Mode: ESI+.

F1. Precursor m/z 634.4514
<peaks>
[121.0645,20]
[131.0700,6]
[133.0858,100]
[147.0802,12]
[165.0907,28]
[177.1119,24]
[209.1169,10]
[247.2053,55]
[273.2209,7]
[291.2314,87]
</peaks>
Tentatively Nonoxynol-9, CCCCCCCCCc1ccc(OCCOCCOCCOCCOCCOCCOCCOCCOCCO)cc1 (C33H60O10, [M+NH4]+). Class: Phenol ethers. Confidence 0.52. Retention 391 s.
Fragment ions: 121.0645 = C8H9O+; 131.0700 = C6H11O3+; 133.0858 = C6H13O3+; 147.0802 = C10H11O+; 165.0907 = C10H13O2+; 177.1119 = C8H17O4+; 209.1169 = C12H17O3+; 247.2053 = C17H27O+; 273.2209 = C19H29O+; 291.2314 = C19H31O2+
Candidates for C33H60O10 [M+NH4]+, with the chance of each: Nonoxynol-9, CCCCCCCCCc1ccc(OCCOCCOCCOCCOCCOCCOCCOCCOCCO)cc1, p=0.52; CCC(C)CCC(CC)c1ccc(OCCOCCOCCOCCOCCOCCOCCOCCOCCO)cc1, p=0.07; CCC(C)CC(C)(CC)c1ccc(OCCOCCOCCOCCOCCOCCOCCOCCOCCO)cc1, p=0.06; CCCCCCC(C)(C)c1ccc(OCCOCCOCCOCCOCCOCCOCCOCCOCCO)cc1, p=0.05; not listed, p=0.30

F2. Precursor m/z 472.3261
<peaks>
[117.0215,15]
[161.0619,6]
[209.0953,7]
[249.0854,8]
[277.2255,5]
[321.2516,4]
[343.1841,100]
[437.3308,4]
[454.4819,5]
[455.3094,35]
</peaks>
Ion formula C25H46NO7+; adduct and structure open. A better scan would help confirm this. Much of the strong signal is not assigned to this ion. Retention 395 s.

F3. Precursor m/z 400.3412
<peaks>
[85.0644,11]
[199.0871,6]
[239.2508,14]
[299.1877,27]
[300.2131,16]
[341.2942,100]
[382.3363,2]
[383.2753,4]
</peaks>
Ion formula C23H46NO4+; adduct and structure open. A better scan would help confirm this. Retention 436 s.

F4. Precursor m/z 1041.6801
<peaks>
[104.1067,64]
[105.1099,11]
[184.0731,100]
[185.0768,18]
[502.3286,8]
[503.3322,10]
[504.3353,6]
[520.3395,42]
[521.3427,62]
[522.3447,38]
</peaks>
Tentative composition C52H101N2O14P2+. The selected precursor is its M+2 isotope peak. Confidence 0.62. Retention 413 s.

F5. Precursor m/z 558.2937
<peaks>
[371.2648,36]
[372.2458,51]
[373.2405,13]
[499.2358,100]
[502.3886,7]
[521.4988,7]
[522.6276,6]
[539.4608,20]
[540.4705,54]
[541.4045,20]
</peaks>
Tentative composition C26H50KNO7P+. Another ion of the same compound would help confirm this. Much of the strong signal is not assigned to this ion. Retention 420 s.

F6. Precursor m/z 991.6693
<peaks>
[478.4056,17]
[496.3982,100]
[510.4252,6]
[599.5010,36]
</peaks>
Ion formula C48H101N2O14P2+; adduct and structure open. A better scan would help confirm this. Confidence 0.97. Retention 460 s.
Fragment ions: 496.3982 = C29H54NO5+; 510.4252 = C27H61NO5P+

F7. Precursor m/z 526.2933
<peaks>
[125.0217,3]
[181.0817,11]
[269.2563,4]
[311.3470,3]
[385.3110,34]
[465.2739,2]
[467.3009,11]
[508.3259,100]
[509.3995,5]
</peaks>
Tentative composition C30H36N7O2+. A better scan would help confirm this. Retention 406 s.

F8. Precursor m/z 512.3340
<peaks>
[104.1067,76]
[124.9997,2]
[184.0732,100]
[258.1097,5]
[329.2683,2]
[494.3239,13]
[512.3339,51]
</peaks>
A weak lead: LPC 16:0;O, C24H50NO8P, [M+H]+. Confidence 0.97. Retention 401 s.
Fragment ions: 104.1067 = C5H14NO+; 184.0732 = C5H15NO4P+; 258.1097 = C8H21NO6P+; 494.3239 = C24H49NO7P+ (loss of H2O); 512.3339 = C24H51NO8P+ precursor

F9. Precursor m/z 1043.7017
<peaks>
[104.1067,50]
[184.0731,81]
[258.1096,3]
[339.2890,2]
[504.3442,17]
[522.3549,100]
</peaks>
Ion formula C52H105N2O14P2+; adduct and structure open. Confidence 0.99. Retention 469 s.
Fragment ions: 104.1067 = C5H14NO+; 184.0731 = C5H15NO4P+

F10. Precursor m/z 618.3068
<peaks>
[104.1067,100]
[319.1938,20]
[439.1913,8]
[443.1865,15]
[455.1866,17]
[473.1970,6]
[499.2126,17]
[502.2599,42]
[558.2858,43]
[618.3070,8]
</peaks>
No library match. Formula: undetermined. Mass differences fit C2H4O2 to 558.2858. Low-mass fragments fit 104.1067 C5H14NO+. Commonly read as 104.1067 (choline), though other structures fit. Retention 417 s.

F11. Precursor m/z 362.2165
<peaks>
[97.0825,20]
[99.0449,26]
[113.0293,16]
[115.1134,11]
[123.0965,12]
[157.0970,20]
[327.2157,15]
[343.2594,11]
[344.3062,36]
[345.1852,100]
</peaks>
Ion formula C17H32NO7+; adduct and structure open. A better scan would help confirm this. Retention 464 s.

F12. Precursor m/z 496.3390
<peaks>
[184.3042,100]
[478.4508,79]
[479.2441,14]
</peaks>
Tentative composition C24H51NO7P+. Much of the strong signal is not assigned to this ion. Retention 433 s.

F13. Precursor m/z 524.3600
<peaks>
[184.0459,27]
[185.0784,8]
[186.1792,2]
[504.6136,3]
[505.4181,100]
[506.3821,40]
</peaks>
Tentative composition C26H53NO7P+. The selected precursor is its M+2 isotope peak. Retention 468 s.

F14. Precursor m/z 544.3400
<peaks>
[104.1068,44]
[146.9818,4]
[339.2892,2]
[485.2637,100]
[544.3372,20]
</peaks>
Probably LPC 20:4, C28H50NO7P, as [M+H]+. Confidence 0.87. Retention 466 s.
Fragment ions: 104.1068 = C5H14NO+; 485.2637 = C25H42O7P+ (loss of C3H9N); 544.3372 = C28H51NO7P+ precursor

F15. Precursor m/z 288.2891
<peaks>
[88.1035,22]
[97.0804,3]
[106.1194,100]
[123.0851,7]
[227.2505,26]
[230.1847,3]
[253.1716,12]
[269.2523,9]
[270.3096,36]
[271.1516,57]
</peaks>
Tentative composition C17H38NO2+. Much of the strong signal is not assigned to this ion. Retention 445 s.

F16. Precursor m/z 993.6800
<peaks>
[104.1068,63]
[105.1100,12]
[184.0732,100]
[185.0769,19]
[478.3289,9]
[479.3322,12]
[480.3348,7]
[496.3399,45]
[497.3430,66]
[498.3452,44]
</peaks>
Tentative composition C48H101N2O14P2+. The selected precursor is its M+2 isotope peak. Confidence 0.52. Retention 453 s.

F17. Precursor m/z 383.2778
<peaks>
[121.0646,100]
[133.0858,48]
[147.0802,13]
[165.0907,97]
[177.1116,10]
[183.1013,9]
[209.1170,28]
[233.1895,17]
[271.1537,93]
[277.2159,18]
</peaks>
Likely Triton X-45(n=4), CC(C)(C)CC(C)(C)c1ccc(OCCOCCOCCOCCO)cc1 (C22H38O5, [M+H]+). Confidence 0.74. Retention 381 s.
Fragment ions: 121.0646 = C8H9O+; 147.0802 = C10H11O+; 165.0907 = C10H13O2+; 183.1013 = C10H15O3+; 209.1170 = C12H17O3+; 233.1895 = C16H25O+ (piece *CCOc1ccc(C(C)(C)CC(C)(C)C)cc1); 271.1537 = C14H23O5+ (piece *c1ccc(OCCOCCOCCOCCO)cc1); 277.2159 = C18H29O2+ (piece *CCOCCOc1ccc(C(C)(C)CC(C)(C)C)cc1)
Candidates for C22H38O5 [M+H]+, with the chance of each: Triton X-45(n=4), CC(C)(C)CC(C)(C)c1ccc(OCCOCCOCCOCCO)cc1, p=0.74; not listed, p=0.26

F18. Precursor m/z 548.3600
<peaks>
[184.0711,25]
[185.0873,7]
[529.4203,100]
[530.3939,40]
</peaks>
Tentative composition C28H53NO7P+. The selected precursor is its M+2 isotope peak. Retention 439 s.

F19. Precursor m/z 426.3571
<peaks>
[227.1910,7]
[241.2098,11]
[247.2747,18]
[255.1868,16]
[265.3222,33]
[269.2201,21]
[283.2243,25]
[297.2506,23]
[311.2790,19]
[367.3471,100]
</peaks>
Tentative composition C25H48NO4+. A better scan would help confirm this. Retention 449 s.

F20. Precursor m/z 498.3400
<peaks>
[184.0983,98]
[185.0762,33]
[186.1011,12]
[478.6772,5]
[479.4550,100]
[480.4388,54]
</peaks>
Tentative composition C27H48NO7+. A better scan would help confirm this. Much of the strong signal is not assigned to this ion. Retention 436 s.

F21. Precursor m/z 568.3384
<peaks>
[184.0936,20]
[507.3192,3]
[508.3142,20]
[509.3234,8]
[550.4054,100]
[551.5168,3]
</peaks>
Ion formula C30H51NO7P+; adduct and structure open. A better scan would help confirm this. Much of the strong signal is not assigned to this ion. Retention 403 s.

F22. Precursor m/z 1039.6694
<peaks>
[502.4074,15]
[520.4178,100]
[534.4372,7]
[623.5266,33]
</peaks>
Tentative composition C52H101N2O14P2+. A better scan would help confirm this. Much of the strong signal is not assigned to this ion. Retention 412 s.

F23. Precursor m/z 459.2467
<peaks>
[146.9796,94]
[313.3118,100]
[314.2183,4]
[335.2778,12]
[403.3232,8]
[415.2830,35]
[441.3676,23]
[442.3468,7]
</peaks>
Tentative composition C21H41NaO7P+. Retention 456 s.

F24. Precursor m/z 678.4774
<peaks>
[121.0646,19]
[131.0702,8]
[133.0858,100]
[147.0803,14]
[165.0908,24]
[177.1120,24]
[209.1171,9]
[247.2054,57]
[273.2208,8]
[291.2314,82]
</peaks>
Tentatively CCCCCCCCCc1ccc(OCCOCCOCCOCCOCCOCCOCCOCCOCCOCCO)cc1 or a related isomer (C35H64O11, [M+NH4]+). Class: Phenol ethers. Confidence 0.53. Retention 387 s.
Fragment ions: 121.0646 = C8H9O+; 131.0702 = C6H11O3+; 133.0858 = C6H13O3+; 147.0803 = C10H11O+; 165.0908 = C10H13O2+; 177.1120 = C8H17O4+; 209.1171 = C12H17O3+; 247.2054 = C17H27O+; 273.2208 = C19H29O+; 291.2314 = C19H31O2+
Candidates for C35H64O11 [M+NH4]+, with the chance of each: CCCCCCCCCc1ccc(OCCOCCOCCOCCOCCOCCOCCOCCOCCOCCO)cc1, p=0.34; CC(C)CC(C)CC(C)c1ccc(OCCOCCOCCOCCOCCOCCOCCOCCOCCOCCO)cc1, p=0.06; CCC(C)CCC(CC)c1ccc(OCCOCCOCCOCCOCCOCCOCCOCCOCCOCCO)cc1, p=0.06; CCCCCCC(C)(C)c1ccc(OCCOCCOCCOCCOCCOCCOCCOCCOCCOCCO)cc1, p=0.04; CC(C)CCCCCCc1ccc(OCCOCCOCCOCCOCCOCCOCCOCCOCCOCCO)cc1, p=0.03; not listed, p=0.47

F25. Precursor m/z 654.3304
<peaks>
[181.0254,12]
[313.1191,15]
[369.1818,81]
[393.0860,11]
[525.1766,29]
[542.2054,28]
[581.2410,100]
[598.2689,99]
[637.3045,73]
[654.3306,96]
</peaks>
Tentative composition C33H54NO8P2+. A better scan would help confirm this. Confidence 0.78. Retention 475 s.
Fragment ions: 181.0254 = C5H10O5P+; 313.1191 = C15H22O5P+; 369.1818 = C19H30O5P+; 393.0860 = C15H23O8P2+; 542.2054 = C25H38NO8P2+; 581.2410 = C29H43O8P2+ (loss of C4H11N); 598.2689 = C29H46NO8P2+ (loss of C4H8); 637.3045 = C33H51O8P2+ (loss of NH3); 654.3306 = C33H54NO8P2+ precursor

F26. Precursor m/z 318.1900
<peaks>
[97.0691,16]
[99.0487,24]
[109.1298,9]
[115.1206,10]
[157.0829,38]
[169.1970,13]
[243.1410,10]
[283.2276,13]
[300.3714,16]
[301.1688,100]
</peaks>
Ion formula C15H28NO6+; adduct and structure open. A better scan would help confirm this. Much of the strong signal is not assigned to this ion. Retention 379 s.

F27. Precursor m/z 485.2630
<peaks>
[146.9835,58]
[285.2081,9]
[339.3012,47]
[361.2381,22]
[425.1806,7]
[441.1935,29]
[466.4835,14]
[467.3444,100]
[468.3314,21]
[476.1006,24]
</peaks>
Ion formula C23H43NaO7P+; adduct and structure open. A better scan would help confirm this. Retention 473 s.

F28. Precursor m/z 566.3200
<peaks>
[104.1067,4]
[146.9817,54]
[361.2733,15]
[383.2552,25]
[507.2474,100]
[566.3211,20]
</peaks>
Probably LPC 20:4, C28H50NO7P, as [M+Na]+. Confidence 0.85. Retention 395 s.
Fragment ions: 104.1067 = C5H14NO+; 146.9817 = C2H5NaO4P+; 361.2733 = C23H37O3+; 507.2474 = C25H41NaO7P+ (loss of C3H9N); 566.3211 = C28H50NNaO7P+ precursor

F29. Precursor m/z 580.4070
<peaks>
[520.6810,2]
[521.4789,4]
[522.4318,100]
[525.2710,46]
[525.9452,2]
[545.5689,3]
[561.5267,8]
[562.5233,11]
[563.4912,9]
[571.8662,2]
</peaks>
Tentative composition C28H59N3O7P+. A better scan would help confirm this. Much of the strong signal is not assigned to this ion. Retention 471 s.

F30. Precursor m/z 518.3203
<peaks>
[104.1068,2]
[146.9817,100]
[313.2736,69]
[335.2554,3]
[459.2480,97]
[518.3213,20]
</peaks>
A weak lead: LPC 16:0, C24H50NO7P, [M+Na]+. Confidence 0.64. Retention 434 s.
Fragment ions: 146.9817 = C2H5NaO4P+; 313.2736 = C19H37O3+; 459.2480 = C21H41NaO7P+ (loss of C3H9N); 518.3213 = C24H50NNaO7P+ precursor

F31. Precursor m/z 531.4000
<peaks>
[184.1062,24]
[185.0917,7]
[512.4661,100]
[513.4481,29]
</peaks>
Tentative composition C33H55O5+. A better scan would help confirm this. Much of the strong signal is not assigned to this ion. Retention 466 s.

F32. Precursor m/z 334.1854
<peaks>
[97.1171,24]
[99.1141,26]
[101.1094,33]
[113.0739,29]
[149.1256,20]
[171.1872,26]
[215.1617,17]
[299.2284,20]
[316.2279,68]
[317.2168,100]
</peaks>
Ion formula C15H28NO7+; adduct and structure open. A better scan would help confirm this. Much of the strong signal is not assigned to this ion. Retention 443 s.

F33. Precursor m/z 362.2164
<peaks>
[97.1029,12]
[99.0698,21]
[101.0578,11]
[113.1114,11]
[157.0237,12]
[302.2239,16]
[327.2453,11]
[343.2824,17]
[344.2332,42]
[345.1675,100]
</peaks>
Ion formula C17H32NO7+; adduct and structure open. A better scan would help confirm this. Much of the strong signal is not assigned to this ion. Retention 425 s.

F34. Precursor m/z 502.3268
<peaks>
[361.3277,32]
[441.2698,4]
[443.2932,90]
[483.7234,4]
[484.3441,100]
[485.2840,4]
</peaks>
Tentative composition C26H49NO6P+. A better scan would help confirm this. Retention 416 s.

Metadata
Organism: Homo sapiens
MS platform: LTQ Velos ETD
Method: LC-MS/MS lipidomics positive mode
Material: blood plasma
Clinical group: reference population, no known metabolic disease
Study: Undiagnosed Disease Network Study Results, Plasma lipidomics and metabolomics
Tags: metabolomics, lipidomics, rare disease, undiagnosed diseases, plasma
